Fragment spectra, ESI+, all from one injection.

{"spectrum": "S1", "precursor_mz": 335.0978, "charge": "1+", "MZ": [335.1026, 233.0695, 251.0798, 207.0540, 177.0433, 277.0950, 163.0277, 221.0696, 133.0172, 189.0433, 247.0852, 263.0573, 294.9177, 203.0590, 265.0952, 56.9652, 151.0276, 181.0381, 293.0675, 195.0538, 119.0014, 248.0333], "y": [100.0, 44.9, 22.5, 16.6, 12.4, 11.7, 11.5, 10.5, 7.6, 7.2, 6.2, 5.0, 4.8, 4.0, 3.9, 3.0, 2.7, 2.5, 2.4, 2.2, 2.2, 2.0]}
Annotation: Likely metal adduct ion. Eluted at 1.4 min.

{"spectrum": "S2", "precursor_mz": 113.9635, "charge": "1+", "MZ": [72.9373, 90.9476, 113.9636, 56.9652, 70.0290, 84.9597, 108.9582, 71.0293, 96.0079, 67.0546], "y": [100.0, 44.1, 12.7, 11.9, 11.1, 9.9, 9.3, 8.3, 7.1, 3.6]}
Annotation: Probably not a sample metabolite as such: iron adduct ion, FeC2H4NO+. Eluted at 1.5 min.

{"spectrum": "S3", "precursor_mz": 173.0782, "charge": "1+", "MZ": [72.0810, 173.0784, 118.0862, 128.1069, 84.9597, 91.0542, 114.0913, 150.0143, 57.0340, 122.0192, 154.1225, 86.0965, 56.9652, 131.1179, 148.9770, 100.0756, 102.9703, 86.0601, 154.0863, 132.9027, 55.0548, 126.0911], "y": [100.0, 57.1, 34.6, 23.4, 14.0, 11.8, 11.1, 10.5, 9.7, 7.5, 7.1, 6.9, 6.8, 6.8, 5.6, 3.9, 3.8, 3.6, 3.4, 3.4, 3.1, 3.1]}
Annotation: Tentative composition C6H14NaO4+. This ion alone may not settle the call. Much of the strong signal is not assigned to this ion. Eluted at 1.5 min.

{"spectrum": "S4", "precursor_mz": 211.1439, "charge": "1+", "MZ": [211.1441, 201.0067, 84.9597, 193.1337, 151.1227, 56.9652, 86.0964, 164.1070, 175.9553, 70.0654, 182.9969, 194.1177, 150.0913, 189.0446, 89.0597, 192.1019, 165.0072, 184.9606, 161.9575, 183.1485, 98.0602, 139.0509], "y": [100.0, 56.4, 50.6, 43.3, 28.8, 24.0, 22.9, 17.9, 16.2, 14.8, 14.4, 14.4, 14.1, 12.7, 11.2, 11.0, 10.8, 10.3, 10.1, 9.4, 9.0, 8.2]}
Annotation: Composition C11H19N2O2+; not identified further. Eluted at 1.5 min.

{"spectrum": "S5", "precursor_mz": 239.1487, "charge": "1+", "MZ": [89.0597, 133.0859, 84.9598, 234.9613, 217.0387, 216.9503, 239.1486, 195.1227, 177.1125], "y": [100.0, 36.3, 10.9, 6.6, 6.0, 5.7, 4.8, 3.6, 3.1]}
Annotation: [M+H]+ of C10H22O6, probably pentaethylene glycol, OCCOCCOCCOCCOCCO. Class: Organooxygen compounds. Eluted at 1.5 min.
Chance of each structure for C10H22O6 [M+H]+: pentaethylene glycol, OCCOCCOCCOCCOCCO: 86%; other: 14%
Fragment ions: m/z 239.1486 C10H23O6+ (precursor); m/z 89.0597 C4H9O2+ (*CCOCCO)

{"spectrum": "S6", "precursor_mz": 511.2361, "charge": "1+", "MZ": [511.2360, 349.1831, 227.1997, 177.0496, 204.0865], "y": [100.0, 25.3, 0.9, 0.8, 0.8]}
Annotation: Tentative composition C20H40NaO13+. This ion alone may not settle the call. Eluted at 1.5 min.
Fragment ions: m/z 511.2360 C20H40NaO13+ (precursor); m/z 349.1831 C14H30NaO8+ (C6H10O5 lost)

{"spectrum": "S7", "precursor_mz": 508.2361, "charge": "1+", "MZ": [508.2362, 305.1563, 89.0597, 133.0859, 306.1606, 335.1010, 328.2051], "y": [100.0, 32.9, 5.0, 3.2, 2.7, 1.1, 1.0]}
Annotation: Likely formula C20H39NO12 ([M+Na]+, ion C20H39NNaO12+). Eluted at 1.5 min.
Chance of each structure for C20H39NO12 [M+Na]+: CC(=O)NC1C(OCCOCCOCCOCCOCCOCCO)OC(CO)C(O)C1O (in silico): 23%; other: 77%
Fragment ions: m/z 508.2362 C20H39NNaO12+ (precursor); m/z 305.1563 C12H26NaO7+; m/z 89.0597 C4H9O2+

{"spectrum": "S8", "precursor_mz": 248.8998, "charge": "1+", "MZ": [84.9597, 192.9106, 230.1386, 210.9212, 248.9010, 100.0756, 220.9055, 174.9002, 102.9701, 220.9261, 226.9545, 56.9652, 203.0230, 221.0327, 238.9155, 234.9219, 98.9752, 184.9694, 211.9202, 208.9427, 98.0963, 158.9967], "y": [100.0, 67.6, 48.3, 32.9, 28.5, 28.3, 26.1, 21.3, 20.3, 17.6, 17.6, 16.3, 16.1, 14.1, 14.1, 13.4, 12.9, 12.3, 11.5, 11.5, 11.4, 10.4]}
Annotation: Likely inorganic or metal-containing ion. Eluted at 1.6 min.

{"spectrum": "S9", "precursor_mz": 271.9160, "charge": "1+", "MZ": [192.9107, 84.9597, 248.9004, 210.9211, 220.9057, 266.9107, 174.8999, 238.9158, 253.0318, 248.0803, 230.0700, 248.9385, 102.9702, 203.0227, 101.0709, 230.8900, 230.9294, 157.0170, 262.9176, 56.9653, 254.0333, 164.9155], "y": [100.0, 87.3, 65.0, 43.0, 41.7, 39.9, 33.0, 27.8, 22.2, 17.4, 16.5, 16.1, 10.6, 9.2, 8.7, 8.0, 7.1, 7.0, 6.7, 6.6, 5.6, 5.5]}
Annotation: Likely inorganic or metal-containing ion. Eluted at 1.6 min.

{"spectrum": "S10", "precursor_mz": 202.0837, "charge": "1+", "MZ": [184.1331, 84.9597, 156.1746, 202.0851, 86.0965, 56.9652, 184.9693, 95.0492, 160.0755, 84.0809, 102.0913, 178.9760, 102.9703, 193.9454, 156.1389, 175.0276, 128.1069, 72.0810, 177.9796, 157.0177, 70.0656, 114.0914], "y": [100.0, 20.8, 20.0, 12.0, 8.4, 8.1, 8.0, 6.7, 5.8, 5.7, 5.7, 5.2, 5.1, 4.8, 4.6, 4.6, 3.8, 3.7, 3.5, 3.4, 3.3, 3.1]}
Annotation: Composition C10H13NNaO2+; not identified further. This ion alone may not settle the call. Much of the strong signal is not assigned to this ion. Eluted at 1.6 min.

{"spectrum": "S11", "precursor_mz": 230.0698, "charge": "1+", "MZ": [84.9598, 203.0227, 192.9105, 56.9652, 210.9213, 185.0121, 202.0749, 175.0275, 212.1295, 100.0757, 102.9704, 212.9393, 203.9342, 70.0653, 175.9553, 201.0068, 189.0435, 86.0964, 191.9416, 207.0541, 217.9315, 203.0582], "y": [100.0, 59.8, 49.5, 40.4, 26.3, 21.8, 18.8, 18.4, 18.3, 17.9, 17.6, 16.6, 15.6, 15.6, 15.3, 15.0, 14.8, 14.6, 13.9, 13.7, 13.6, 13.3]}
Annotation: Neutral losses: HCN to 203.0582, CO to 202.0749, C2H7N to 185.0121. Fragments with one fitting formula: 100.0757 C5H10NO+, 86.0964 C5H12N+, 70.0653 C4H8N+. Eluted at 1.6 min.

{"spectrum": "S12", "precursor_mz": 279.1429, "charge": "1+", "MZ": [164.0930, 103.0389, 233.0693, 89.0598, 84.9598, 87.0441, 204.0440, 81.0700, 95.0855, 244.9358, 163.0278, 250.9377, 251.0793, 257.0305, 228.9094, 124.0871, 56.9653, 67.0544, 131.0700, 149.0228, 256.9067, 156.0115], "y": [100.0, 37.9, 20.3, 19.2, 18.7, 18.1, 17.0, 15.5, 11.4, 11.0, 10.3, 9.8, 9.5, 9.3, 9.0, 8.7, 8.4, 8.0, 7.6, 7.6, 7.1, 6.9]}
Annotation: Tentative composition C12H23O7+. This scan alone may not settle the call. Much of the strong signal is not assigned to this ion. Eluted at 1.6 min.

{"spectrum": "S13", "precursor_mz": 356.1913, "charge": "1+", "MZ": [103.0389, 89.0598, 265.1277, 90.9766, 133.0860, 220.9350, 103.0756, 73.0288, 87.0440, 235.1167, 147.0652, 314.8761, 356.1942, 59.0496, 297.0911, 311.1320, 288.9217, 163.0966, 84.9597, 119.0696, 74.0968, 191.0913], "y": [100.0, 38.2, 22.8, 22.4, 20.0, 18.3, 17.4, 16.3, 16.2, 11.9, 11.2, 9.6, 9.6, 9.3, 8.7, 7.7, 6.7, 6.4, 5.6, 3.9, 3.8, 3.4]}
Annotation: Tentative composition C14H30NO9+. Eluted at 1.6 min.
Chance of each structure for C14H26O9 [M+NH4]+: CCOC(=O)COCCOCCOCCOCCOCC(=O)O: 11%; other: 89%
Fragment ions: m/z 356.1942 C14H30NO9+ (precursor); m/z 265.1277 C11H21O7+ (C3H9NO2 lost); m/z 235.1167 C10H19O6+ (C4H11NO3 lost); m/z 163.0966 C7H15O4+ (C7H15NO5 lost); m/z 147.0652 C6H11O4+; m/z 103.0756 C5H11O2+; m/z 103.0389 C4H7O3+; m/z 89.0598 C4H9O2+; m/z 87.0440 C4H7O2+; m/z 73.0288 C3H5O2+; m/z 59.0496 C3H7O+

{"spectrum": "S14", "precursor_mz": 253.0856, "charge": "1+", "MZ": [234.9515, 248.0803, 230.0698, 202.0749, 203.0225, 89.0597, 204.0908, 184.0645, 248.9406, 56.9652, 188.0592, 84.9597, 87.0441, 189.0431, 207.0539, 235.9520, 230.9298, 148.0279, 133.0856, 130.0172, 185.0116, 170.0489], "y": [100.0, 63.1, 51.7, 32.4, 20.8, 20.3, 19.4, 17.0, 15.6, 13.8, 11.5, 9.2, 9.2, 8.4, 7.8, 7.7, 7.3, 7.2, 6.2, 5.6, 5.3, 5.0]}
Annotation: Probably not a sample metabolite as such: calcium adduct ion, CaC10H17N2O3+. Eluted at 1.6 min.

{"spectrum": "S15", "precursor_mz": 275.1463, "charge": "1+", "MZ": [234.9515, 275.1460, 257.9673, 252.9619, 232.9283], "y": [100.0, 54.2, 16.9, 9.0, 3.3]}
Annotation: Likely inorganic or metal-containing ion. Eluted at 1.6 min.

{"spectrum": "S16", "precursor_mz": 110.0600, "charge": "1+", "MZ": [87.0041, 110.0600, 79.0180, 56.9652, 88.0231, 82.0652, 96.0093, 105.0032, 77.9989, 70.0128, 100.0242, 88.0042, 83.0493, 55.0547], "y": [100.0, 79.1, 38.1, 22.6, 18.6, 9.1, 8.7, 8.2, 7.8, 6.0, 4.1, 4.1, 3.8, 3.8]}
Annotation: Composition C6H8NO+; not identified further. Possibly formed in the source. Much of the strong signal is not assigned to this ion. Eluted at 1.6 min.

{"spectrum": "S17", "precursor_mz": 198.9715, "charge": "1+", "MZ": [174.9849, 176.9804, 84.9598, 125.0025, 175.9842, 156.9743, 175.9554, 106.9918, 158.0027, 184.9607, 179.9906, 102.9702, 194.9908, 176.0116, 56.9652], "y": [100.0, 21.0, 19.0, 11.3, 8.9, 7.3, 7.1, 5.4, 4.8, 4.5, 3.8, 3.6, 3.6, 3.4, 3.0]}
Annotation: Likely inorganic or metal-containing ion. This scan alone may not settle the call. Eluted at 1.6 min.

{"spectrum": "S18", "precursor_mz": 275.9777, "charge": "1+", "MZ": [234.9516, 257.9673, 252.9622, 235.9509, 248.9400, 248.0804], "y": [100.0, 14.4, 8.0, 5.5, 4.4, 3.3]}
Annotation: Likely inorganic or metal-containing ion. Eluted at 1.6 min.

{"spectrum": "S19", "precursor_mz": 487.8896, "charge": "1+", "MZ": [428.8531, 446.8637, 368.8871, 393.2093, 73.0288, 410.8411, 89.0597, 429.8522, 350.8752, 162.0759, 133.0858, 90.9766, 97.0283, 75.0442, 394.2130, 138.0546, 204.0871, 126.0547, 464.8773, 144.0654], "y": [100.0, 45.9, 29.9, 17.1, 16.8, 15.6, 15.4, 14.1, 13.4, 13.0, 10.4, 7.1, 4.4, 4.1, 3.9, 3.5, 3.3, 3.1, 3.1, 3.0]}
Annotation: Likely inorganic or metal-containing ion. Eluted at 1.6 min.

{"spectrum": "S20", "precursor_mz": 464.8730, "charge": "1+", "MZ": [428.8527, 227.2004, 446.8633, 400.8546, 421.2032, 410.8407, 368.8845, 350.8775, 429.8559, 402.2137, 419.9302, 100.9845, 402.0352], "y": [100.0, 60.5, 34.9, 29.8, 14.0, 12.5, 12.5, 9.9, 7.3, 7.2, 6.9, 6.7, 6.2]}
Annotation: Likely inorganic or metal-containing ion. Eluted at 1.6 min.

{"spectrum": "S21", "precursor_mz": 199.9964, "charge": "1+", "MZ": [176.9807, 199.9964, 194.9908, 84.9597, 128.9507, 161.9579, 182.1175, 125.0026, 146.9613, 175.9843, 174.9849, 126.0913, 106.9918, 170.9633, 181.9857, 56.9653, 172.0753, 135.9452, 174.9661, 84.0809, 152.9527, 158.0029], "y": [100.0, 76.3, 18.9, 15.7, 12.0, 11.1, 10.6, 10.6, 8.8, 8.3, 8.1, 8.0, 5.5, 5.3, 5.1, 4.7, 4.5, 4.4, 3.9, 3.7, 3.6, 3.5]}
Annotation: Likely inorganic or metal-containing ion. Eluted at 1.6 min.

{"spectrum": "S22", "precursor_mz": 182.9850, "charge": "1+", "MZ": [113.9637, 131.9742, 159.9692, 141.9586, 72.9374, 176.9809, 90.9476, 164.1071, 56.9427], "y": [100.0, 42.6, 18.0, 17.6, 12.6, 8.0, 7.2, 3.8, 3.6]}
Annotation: Likely inorganic or metal-containing ion. Eluted at 1.6 min.

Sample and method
Species: Homo sapiens
Acquired on: Q Exactive
Study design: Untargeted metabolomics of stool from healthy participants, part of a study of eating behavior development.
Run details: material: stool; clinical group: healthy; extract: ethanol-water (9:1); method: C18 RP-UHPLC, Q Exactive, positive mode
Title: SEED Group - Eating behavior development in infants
